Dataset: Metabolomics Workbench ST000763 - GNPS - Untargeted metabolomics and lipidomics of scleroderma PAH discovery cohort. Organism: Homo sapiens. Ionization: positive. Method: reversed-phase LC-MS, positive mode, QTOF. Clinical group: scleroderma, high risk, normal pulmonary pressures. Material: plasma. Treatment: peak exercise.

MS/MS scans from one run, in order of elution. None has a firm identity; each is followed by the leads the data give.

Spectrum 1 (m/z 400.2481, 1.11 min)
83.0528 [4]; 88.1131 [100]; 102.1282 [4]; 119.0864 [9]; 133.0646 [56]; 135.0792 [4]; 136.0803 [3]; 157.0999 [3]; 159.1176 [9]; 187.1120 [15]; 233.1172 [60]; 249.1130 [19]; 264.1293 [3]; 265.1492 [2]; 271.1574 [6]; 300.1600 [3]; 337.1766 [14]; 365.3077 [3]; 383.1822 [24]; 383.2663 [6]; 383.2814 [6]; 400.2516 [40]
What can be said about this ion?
Formula candidates: C24H34NO4+ (score 0.79, explains 65%). If right, neutral C24H33NO4, [M+H]+. Under C24H34NO4+: peaks explained: 249.1130 C14H17O4+, 233.1172 C14H17O3+, 187.1120 C13H15O+, 159.1176 C12H15+, 133.0646 C9H9O+, 119.0864 C9H11+, 102.1282 C6H16N+, 88.1131 C5H14N+.

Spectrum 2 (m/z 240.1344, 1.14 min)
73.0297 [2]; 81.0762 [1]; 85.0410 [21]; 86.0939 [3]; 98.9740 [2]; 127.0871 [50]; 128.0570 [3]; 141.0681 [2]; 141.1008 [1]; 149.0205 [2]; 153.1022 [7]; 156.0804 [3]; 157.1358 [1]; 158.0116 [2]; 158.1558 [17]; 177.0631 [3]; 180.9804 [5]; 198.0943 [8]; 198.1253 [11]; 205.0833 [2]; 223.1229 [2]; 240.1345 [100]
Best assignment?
Precursor loses C2H2O to 198.1253. Small ions: 127.0871 C6H11N2O+.

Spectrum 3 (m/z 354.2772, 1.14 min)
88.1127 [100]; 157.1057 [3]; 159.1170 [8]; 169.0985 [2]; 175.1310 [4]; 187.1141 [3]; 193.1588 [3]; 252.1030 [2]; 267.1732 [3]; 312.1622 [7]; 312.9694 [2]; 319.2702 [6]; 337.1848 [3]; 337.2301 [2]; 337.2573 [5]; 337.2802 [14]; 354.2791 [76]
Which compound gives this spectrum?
Formula candidates: C24H36NO+ (score 0.14, explains 32%). Small ions: 159.1170 C12H15+, 88.1127 C5H14N+.

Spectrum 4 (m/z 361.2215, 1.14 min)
59.0630 [6]; 69.0037 [6]; 87.0065 [6]; 106.0342 [10]; 111.0070 [13] <C5H3O3+>; 129.0180 [55] <C5H5O4+>; 139.0054 [6]; 163.0747 [20] <C10H11O2+>; 164.0779 [22]; 185.0805 [95] <C9H13O4+>; 213.0831 [5]; 227.1264 [7]; 240.9825 [28]; 241.9855 [8]; 259.1547 [62] <C13H23O5+>; 277.0920 [6]; 301.0325 [10]; 301.1379 [100]; 301.2239 [6]; 302.1450 [9]; 319.2176 [7]; 344.1539 [32]
Annotation?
Composition C18H33O7+; not identified further. A better scan would help confirm this.

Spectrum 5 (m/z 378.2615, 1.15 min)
69.0005 [3]; 83.0878 [3]; 88.1138 [3]; 100.1127 [38] <C6H14N+>; 111.0097 [9]; 129.0181 [62] <C5H5O4+>; 139.0026 [10]; 157.0117 [5]; 185.0804 [96] <C9H13O4+>; 213.0739 [4]; 256.9661 [2]; 257.9337 [2]; 257.9728 [5]; 259.1538 [64]; 279.0927 [6]; 287.1484 [9]; 361.2218 [100]; 361.2846 [4]; 378.2597 [45]
Identity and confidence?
Likely formula C22H35NO4 ([M+H]+, ion C22H36NO4+). A better scan would help confirm this.
Structure candidates for C22H35NO4 [M+H]+, most likely first: CCCCCCCCOC(=O)c1ccccc1C(=O)OCCN(CC)CC (0.12) | something else (0.88)

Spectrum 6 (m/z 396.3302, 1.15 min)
57.0765 [3]; 88.1136 [10]; 89.0595 [10] <C4H9O2+>; 100.1091 [3]; 102.1278 [3]; 133.0865 [14] <C6H13O3+>; 151.0949 [2]; 177.1085 [6]; 185.1910 [5] <C12H25O+>; 195.1189 [3]; 239.1488 [38] <C10H23O6+>; 273.2385 [4]; 361.2745 [8]; 379.2074 [3]; 379.2806 [5]; 379.3056 [100] <C20H43O6+>; 396.3349 [84] <precursor>
Which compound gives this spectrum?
Tentatively 2-[2-[2-[2-(2-decoxyethoxy)ethoxy]ethoxy]ethoxy]ethanol, CCCCCCCCCCOCCOCCOCCOCCOCCO or a related isomer (C20H42O6, [M+NH4]+). Likely class: Organooxygen compounds.
Structure candidates for C20H42O6 [M+NH4]+, most likely first: 2-[2-[2-[2-(2-decoxyethoxy)ethoxy]ethoxy]ethoxy]ethanol, CCCCCCCCCCOCCOCCOCCOCCOCCO (0.35) | CC(C)CCCCCCCOCCOCCOCCOCCOCCO (0.11) | CCCCCCC(C)CCOCCOCCOCCOCCOCCO (0.05) | CCCCC(C)CCCCOCCOCCOCCOCCOCCO (0.05) | CCCCCCCC(C)COCCOCCOCCOCCOCCO (0.05) | something else (0.39)

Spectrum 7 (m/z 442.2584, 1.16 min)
88.1123 [4] <C5H14N+>; 119.0858 [12] <C9H11+>; 133.0654 [5] <C9H9O+>; 135.0791 [4]; 199.1143 [3]; 207.0986 [4]; 263.1275 [36] <C15H19O4+>; 382.2219 [5]; 397.2014 [100] <C24H29O5+>; 407.2837 [2]; 424.3469 [2]; 425.3380 [4]; 442.2579 [56] <precursor>
What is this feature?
Tentative composition C26H36NO5+. Another ion of the same compound would help confirm this.

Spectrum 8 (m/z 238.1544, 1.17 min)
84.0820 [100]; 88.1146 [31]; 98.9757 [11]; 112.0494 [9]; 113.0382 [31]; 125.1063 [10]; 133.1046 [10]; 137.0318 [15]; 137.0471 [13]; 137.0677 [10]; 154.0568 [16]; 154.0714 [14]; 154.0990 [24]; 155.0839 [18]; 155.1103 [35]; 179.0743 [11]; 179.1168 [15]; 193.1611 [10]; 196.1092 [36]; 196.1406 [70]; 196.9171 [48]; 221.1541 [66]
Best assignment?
Precursor loses C3H6 to 196.1092.

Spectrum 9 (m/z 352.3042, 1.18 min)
57.0717 [3]; 74.0986 [22]; 84.0786 [3]; 85.1034 [3]; 88.1134 [5]; 89.0622 [10]; 127.0887 [3]; 133.0630 [2]; 133.0870 [9]; 171.1400 [4]; 177.1186 [7]; 184.0751 [3]; 185.1504 [3]; 195.1217 [27]; 268.1483 [2]; 310.1853 [6]; 317.2052 [2]; 317.2423 [4]; 320.2447 [2]; 335.2785 [100] <C18H39O5+>; 335.3090 [4]; 352.3065 [41] <precursor>
Best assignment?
Tentative composition C18H42NO5+. The call may need more than this one scan.
Structure candidates for C18H38O5 [M+NH4]+, most likely first: 2-[2-[2-(2-decoxyethoxy)ethoxy]ethoxy]ethanol, CCCCCCCCCCOCCOCCOCCOCCO (0.17) | 2-[2-[2-(2-decan-2-yloxyethoxy)ethoxy]ethoxy]ethanol, CCCCCCCCC(C)OCCOCCOCCOCCO (0.10) | something else (0.73)

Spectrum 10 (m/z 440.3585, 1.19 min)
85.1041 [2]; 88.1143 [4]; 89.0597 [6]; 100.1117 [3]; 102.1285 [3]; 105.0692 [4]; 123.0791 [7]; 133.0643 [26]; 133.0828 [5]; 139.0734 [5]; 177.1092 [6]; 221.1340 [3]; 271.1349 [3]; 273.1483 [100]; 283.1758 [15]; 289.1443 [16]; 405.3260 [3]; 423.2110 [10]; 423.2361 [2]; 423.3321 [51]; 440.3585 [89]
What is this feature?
Tentative composition C22H50NO7+. A better scan would help confirm this.

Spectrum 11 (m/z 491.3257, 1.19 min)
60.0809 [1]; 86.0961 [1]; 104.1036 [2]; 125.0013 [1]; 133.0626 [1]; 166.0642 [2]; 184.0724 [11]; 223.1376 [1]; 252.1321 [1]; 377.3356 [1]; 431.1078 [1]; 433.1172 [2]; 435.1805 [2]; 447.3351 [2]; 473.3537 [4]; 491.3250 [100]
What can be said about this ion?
Tentative composition C24H48N2O6P+. A better scan would help confirm this.

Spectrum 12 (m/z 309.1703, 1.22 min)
105.0694 [9] <C8H9+>; 112.0524 [3]; 119.0829 [8]; 127.0839 [4]; 131.0864 [5] <C10H11+>; 133.0644 [100] <C9H9O+>; 134.0664 [3]; 144.0914 [7]; 151.0413 [3]; 152.0990 [4]; 159.0785 [7]; 159.1155 [13]; 172.0949 [10]; 187.1108 [5]; 196.1495 [3]; 201.0883 [3]; 231.1028 [58] <C14H15O3+>; 248.9704 [4]; 249.1137 [56] <C14H17O4+>; 253.1838 [4]; 267.1451 [8]; 292.2655 [11]
Annotation?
Tentative composition C17H25O5+. A better scan would help confirm this.

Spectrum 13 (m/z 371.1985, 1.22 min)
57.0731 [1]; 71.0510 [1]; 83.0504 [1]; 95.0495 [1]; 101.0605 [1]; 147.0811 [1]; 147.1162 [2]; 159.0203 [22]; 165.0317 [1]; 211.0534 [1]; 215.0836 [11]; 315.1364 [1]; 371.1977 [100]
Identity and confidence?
Reads as metal adduct ion.

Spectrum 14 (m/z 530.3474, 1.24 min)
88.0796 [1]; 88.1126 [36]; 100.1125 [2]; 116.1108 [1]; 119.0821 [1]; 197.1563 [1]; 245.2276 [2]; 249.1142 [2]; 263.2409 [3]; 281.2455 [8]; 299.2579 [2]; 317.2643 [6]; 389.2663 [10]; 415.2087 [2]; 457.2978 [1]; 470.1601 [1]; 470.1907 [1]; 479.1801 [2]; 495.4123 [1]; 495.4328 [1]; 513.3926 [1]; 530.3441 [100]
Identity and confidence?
Small ions: 100.1125 C6H14N+, 88.1126 C5H14N+.

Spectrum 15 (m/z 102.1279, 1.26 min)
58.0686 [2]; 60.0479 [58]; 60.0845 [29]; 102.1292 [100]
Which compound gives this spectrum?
Tentative composition C6H16N+.

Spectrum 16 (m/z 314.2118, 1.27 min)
91.0551 [4] <C7H7+>; 117.0709 [2]; 119.0856 [100] <C9H11+>; 149.0231 [2]; 161.0948 [2]; 191.1055 [2]; 235.1478 [2]; 249.1651 [8] <C19H21+>; 261.1654 [6] <C20H21+>; 279.1734 [15] <C20H23O+>; 279.2318 [3]; 297.2431 [6]; 314.2099 [17] <precursor>
Annotation?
Likely formula C20H24O2 ([M+NH4]+, ion C20H28NO2+).

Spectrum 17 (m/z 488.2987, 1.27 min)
119.0863 [21] <C9H11+>; 133.0646 [35] <C9H9O+>; 135.0799 [11] <C9H11O+>; 141.0915 [5] <C8H13O2+>; 177.1265 [4]; 231.1002 [11]; 233.1163 [5]; 249.1117 [49] <C14H17O4+>; 281.1404 [5] <C15H21O5+>; 291.1609 [6] <C17H23O4+>; 309.1687 [12] <C17H25O5+>; 359.2068 [4]; 383.2014 [2]; 415.2145 [22] <C24H31O6+>; 417.3578 [2]; 425.2299 [6]; 453.4021 [4]; 470.2971 [3]; 471.2708 [43]; 471.3214 [2]; 471.3375 [4]; 488.2988 [100] <precursor>
Which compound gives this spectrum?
Tentative composition C28H42NO6+.

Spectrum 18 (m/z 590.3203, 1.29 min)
89.0599 [1]; 104.1076 [4] <C5H14NO+>; 119.0852 [1]; 133.0889 [2]; 146.9811 [1]; 165.0921 [1]; 177.1076 [2]; 209.1157 [1]; 247.2081 [1]; 291.2288 [3] <C17H32NaO2+>; 312.2531 [1]; 335.2596 [1]; 385.2755 [1]; 415.2096 [2]; 447.2520 [1]; 530.1234 [1]; 531.2491 [38] <C27H41NaO7P+>; 532.3290 [1]; 573.3510 [1]; 573.3975 [12]; 588.4388 [1]; 590.3212 [100] <precursor>
Identity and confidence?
A weak lead: LPC 22:6, C30H50NO7P, [M+Na]+.

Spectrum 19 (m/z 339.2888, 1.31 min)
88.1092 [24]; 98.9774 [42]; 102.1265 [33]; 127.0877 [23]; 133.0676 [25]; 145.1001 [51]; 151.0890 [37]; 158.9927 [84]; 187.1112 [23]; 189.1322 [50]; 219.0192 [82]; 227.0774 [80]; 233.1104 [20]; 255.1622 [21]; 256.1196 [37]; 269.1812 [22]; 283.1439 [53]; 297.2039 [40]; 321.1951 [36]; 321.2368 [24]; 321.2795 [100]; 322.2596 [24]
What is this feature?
Precursor loses H2O to 321.2795.

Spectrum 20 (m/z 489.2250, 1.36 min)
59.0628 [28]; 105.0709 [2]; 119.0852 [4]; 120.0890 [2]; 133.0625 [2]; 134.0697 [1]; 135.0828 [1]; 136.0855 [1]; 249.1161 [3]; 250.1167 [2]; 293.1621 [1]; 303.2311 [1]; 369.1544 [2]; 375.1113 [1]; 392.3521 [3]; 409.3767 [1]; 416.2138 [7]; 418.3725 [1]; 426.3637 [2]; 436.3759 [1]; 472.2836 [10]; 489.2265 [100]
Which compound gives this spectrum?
Small ions: 119.0852 C9H11+, 105.0709 C8H9+.

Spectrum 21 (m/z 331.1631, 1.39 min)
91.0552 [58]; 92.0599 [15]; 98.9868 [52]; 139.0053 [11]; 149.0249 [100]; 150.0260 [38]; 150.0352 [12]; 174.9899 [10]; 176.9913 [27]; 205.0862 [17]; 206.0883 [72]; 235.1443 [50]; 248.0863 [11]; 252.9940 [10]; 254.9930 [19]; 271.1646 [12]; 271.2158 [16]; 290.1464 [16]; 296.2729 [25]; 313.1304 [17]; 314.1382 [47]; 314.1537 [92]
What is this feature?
Precursor loses NH3 to 314.1382. Small ions: 91.0552 C7H7+. Possible markers: 91.0552 (benzyl or tropylium).

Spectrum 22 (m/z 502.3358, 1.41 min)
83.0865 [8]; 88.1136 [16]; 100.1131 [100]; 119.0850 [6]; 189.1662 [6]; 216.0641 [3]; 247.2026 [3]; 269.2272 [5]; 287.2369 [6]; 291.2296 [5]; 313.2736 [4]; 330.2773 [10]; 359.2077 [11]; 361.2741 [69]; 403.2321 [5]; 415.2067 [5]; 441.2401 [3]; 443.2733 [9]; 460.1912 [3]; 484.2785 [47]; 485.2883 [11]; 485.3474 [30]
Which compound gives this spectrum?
Small ions: 119.0850 C9H11+, 100.1131 C6H14N+, 83.0865 C6H11+.
